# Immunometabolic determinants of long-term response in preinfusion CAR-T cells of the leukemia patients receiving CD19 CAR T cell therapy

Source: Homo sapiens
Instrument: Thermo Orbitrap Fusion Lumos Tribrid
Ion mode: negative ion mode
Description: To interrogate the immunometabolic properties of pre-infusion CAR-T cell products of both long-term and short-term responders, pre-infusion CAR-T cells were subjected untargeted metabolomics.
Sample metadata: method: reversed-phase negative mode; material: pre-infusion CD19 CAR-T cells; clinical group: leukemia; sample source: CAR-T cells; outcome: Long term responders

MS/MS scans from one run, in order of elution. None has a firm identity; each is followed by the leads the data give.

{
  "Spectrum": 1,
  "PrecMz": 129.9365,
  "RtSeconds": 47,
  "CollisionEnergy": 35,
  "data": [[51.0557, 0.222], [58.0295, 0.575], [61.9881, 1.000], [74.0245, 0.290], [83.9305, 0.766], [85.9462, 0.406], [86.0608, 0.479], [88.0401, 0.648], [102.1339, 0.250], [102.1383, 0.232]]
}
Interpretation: Precursor loses CO2 to 85.9462, CH2O2 to 83.9305. No formula scored well. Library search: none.

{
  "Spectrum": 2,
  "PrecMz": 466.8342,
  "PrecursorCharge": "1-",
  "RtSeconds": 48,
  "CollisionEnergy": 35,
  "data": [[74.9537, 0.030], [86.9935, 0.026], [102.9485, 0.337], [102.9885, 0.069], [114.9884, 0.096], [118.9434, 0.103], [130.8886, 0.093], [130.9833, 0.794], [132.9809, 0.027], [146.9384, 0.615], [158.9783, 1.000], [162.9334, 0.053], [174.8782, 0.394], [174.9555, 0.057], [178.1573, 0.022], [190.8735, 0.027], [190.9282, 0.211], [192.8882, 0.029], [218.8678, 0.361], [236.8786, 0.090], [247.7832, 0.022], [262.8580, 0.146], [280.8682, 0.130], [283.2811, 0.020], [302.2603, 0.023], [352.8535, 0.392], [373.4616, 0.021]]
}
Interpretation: Likely inorganic or metal-containing ion.

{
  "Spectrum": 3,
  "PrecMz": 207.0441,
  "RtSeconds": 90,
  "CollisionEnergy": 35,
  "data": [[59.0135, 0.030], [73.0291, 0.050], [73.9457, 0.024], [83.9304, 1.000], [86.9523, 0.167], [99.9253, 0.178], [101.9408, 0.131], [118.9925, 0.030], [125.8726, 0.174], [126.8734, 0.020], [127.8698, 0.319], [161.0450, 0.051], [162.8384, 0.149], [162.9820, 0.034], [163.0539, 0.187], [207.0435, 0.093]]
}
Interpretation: Likely inorganic or metal-containing ion.
